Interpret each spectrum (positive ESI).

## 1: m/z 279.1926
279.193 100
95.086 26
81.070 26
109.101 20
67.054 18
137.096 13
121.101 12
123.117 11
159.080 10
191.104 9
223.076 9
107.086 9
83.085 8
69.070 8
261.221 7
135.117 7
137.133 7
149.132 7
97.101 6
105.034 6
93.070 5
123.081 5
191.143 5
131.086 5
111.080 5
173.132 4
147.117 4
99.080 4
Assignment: Ion formula probably C15H28NaO3+. RT 19.8 min.
Peak formulas, by exact mass: 67.054 = C5H7+; 69.070 = C5H9+; 81.070 = C6H9+ (C9H19NaO3 lost); 83.085 = C6H11+ (C9H17NaO3 lost); 93.070 = C7H9+ (C8H19NaO3 lost); 95.086 = C7H11+ (C8H17NaO3 lost); 97.101 = C7H13+ (C8H15NaO3 lost); 99.080 = C6H11O+ (C9H17NaO2 lost); 107.086 = C8H11+ (C7H17NaO3 lost); 109.101 = C8H13+ (C7H15NaO3 lost); 111.080 = C7H11O+ (C8H17NaO2 lost); 121.101 = C9H13+ (C6H15NaO3 lost); 123.081 = C8H11O+ (C7H17NaO2 lost); 123.117 = C9H15+ (C6H13NaO3 lost); 131.086 = C10H11+ (C5H17NaO3 lost); 135.117 = C10H15+ (C5H13NaO3 lost); 137.096 = C9H13O+ (C6H15NaO2 lost); 137.133 = C10H17+ (C5H11NaO3 lost); 147.117 = C11H15+ (C4H13NaO3 lost); 149.132 = C11H17+ (C4H11NaO3 lost); 173.132 = C13H17+ (C2H11NaO3 lost); 191.104 = C10H16NaO2+ (C5H12O lost); 191.143 = C13H19O+ (C2H9NaO2 lost); 279.193 = precursor

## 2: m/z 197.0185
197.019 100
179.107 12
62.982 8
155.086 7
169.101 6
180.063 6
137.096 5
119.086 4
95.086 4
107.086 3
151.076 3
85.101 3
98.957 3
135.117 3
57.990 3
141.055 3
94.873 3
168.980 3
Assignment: Unknown. RT 19.8 min.

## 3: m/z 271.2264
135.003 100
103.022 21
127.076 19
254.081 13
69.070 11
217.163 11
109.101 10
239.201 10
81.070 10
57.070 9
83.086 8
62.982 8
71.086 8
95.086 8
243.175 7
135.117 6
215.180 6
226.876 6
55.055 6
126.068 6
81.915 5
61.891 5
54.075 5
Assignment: Ion formula probably C16H31O3+. The call may need more than this one scan. RT 20.0 min.

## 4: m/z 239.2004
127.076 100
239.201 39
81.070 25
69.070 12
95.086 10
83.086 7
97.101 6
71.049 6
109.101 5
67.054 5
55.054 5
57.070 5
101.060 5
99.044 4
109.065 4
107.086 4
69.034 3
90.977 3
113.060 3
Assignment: Ion C15H27O2+, likely [M+H]+ of C15H26O2; structure open. RT 20.0 min.
Peak formulas, by exact mass: 55.054 = C4H7+ (C11H20O2 lost); 57.070 = C4H9+ (C11H18O2 lost); 67.054 = C5H7+ (C10H20O2 lost); 69.070 = C5H9+ (C10H18O2 lost); 71.049 = C4H7O+ (C11H20O lost); 81.070 = C6H9+ (C9H18O2 lost); 83.086 = C6H11+ (C9H16O2 lost); 95.086 = C7H11+ (C8H16O2 lost); 97.101 = C7H13+ (C8H14O2 lost); 99.044 = C5H7O2+ (C10H20 lost); 101.060 = C5H9O2+ (C10H18 lost); 109.101 = C8H13+ (C7H14O2 lost); 127.076 = C7H11O2+ (C8H16 lost); 239.201 = precursor

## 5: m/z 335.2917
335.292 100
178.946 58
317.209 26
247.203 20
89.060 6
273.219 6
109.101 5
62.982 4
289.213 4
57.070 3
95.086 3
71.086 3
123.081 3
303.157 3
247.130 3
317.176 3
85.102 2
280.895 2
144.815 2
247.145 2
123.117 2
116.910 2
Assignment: By mass alone: 109.101 C8H13+, 95.086 C7H11+, 89.060 C4H9O2+, 71.086 C5H11+, 57.070 C4H9+. RT 20.2 min.

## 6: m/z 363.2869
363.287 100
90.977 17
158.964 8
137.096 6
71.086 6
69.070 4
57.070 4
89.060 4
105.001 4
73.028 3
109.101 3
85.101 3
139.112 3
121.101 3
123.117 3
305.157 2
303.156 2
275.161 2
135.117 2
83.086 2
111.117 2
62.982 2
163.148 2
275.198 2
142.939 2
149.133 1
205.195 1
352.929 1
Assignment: By mass alone: 163.148 C12H19+, 149.133 C11H17+, 139.112 C9H15O+, 137.096 C9H13O+, 135.117 C10H15+, 123.117 C9H15+, 121.101 C9H13+, 111.117 C8H15+, 109.101 C8H13+, 89.060 C4H9O2+, 85.101 C6H13+, 83.086 C6H11+, 73.028 C3H5O2+, 71.086 C5H11+, 69.070 C5H9+, 57.070 C4H9+. RT 20.3 min.

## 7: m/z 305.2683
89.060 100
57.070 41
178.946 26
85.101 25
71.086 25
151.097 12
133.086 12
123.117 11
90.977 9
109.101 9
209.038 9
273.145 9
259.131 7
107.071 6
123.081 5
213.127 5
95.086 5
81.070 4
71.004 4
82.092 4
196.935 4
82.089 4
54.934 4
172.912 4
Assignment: Tentatively 2-[2-(2-undecoxyethoxy)ethoxy]ethanol, CCCCCCCCCCCOCCOCCOCCO or a related isomer (C17H36O4, [M+H]+). RT 20.4 min.
Ranked candidates for C17H36O4 [M+H]+: 2-[2-(2-undecoxyethoxy)ethoxy]ethanol, CCCCCCCCCCCOCCOCCOCCO 67%; 2-[2-[2-(2-methyldecoxy)ethoxy]ethoxy]ethanol, CCCCCCCCC(C)COCCOCCOCCO 4%; something else 29%
Peak formulas, by exact mass: 57.070 = C4H9+; 71.086 = C5H11+; 81.070 = C6H9+; 85.101 = C6H13+; 95.086 = C7H11+; 107.071 = C4H11O3+ (C13H26O lost); 109.101 = C8H13+ (C9H24O4 lost); 123.081 = C8H11O+ (C9H26O3 lost); 123.117 = C9H15+ (C8H22O4 lost); 151.097 = C6H15O4+ (C11H22 lost)

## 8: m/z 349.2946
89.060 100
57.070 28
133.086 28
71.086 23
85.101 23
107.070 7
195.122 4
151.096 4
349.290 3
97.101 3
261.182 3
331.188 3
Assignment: [M+H]+ of C19H40O5; probably 2-[2-[2-(2-undecoxyethoxy)ethoxy]ethoxy]ethanol, CCCCCCCCCCCOCCOCCOCCOCCO or a near isomer. RT 20.4 min.
Ranked candidates for C19H40O5 [M+H]+: 2-[2-[2-(2-undecoxyethoxy)ethoxy]ethoxy]ethanol, CCCCCCCCCCCOCCOCCOCCOCCO 72%; something else 28%
Peak formulas, by exact mass: 57.070 = C4H9+; 71.086 = C5H11+; 85.101 = C6H13+; 107.070 = C4H11O3+

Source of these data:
MS platform: Q Exactive HF
Setting: river, Luxembourg monitoring
Method: LC-HRMS Q Exactive HF, positive mode
Extract: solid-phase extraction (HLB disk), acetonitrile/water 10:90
Material: river surface water
Dataset: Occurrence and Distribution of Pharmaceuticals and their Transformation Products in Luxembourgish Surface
